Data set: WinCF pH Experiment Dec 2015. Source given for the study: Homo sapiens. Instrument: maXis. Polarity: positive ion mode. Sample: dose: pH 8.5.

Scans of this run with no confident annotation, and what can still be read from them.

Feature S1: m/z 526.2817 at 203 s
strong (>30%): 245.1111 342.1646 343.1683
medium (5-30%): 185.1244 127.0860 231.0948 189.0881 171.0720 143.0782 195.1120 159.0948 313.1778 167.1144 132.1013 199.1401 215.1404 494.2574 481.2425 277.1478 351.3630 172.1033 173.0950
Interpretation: Losses from the precursor: CH4O to 494.2574.

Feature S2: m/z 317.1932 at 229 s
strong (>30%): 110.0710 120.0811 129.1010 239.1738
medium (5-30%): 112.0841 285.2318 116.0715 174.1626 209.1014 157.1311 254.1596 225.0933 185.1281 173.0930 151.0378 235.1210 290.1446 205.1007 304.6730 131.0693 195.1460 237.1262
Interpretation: By mass alone: 120.0811 C8H10N+.

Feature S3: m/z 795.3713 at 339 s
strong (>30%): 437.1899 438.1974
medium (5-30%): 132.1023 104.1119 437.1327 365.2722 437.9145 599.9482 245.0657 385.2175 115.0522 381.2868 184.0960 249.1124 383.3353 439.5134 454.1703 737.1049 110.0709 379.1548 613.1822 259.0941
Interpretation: By mass alone: 132.1023 C6H14NO2+.

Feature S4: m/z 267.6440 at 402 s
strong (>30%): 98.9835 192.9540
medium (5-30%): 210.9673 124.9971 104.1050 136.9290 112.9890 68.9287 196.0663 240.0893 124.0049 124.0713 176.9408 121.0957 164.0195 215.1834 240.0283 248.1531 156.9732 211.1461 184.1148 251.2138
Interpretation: Unassigned.

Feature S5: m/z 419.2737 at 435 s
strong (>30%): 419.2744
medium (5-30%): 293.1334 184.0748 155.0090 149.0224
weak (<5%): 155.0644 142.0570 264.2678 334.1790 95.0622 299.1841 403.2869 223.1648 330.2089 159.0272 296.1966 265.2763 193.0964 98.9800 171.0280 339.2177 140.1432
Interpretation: By mass alone: 140.1432 C9H18N+.

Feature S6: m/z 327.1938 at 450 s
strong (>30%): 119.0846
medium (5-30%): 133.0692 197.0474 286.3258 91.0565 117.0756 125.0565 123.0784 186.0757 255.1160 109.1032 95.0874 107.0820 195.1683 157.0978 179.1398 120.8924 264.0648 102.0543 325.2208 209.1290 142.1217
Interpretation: Ion formula probably C21H27O3+. Much of the strong signal is not assigned to this ion.

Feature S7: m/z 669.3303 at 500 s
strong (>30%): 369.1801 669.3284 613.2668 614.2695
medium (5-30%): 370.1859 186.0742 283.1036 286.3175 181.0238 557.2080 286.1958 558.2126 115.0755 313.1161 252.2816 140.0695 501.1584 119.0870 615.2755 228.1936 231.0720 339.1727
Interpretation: Losses from the precursor: C4H8 to 613.2668. By mass alone: 115.0755 C6H11O2+.

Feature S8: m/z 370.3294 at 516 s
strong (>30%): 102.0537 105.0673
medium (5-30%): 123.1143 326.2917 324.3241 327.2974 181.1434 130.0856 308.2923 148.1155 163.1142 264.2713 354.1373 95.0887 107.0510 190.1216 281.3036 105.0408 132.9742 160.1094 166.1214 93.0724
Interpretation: Ion formula probably C22H44NO3+. Much of the strong signal is not assigned to this ion.

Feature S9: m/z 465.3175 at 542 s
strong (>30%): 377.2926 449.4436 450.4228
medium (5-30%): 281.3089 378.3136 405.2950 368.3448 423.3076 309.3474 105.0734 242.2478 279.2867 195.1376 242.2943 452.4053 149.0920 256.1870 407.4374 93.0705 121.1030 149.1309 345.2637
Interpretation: Losses from the precursor: C2H2O to 423.3076. By mass alone: 93.0705 C7H9+.

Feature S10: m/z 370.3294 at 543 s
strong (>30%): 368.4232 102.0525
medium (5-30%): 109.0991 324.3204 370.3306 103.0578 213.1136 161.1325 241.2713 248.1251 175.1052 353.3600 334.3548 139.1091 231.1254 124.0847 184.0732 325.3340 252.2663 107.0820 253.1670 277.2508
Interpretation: Ion formula probably C22H44NO3+. Much of the strong signal is not assigned to this ion.

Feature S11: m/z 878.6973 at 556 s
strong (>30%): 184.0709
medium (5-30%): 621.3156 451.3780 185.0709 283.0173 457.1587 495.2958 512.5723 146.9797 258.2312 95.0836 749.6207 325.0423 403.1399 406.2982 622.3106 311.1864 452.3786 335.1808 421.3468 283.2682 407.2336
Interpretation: Ion formula probably C52H97NO7P+. A better scan would help confirm this.

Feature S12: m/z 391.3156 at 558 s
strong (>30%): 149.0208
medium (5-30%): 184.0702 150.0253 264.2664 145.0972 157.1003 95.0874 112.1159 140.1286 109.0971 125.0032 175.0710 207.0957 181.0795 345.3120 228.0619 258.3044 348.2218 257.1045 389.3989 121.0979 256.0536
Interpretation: Losses from the precursor: CH2O2 to 345.3120. By mass alone: 157.1003 C12H13+.

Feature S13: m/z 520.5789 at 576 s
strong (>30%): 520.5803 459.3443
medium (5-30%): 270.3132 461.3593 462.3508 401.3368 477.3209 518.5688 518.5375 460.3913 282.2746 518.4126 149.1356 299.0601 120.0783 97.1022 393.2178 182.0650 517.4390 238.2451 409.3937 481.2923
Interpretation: Ion formula probably C36H74N+. Another ion of the same compound would help confirm this.

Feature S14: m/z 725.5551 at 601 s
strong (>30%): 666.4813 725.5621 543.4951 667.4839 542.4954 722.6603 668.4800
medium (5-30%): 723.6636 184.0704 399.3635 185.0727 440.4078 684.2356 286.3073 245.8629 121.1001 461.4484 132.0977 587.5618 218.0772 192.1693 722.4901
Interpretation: A weak lead: SM 36:4;O2, C41H78N2O6P, [M]+.

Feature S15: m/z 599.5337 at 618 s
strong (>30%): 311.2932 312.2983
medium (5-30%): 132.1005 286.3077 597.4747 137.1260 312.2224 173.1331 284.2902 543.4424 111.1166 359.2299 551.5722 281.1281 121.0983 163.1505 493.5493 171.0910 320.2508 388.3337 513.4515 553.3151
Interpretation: By mass alone: 111.1166 C8H15+.
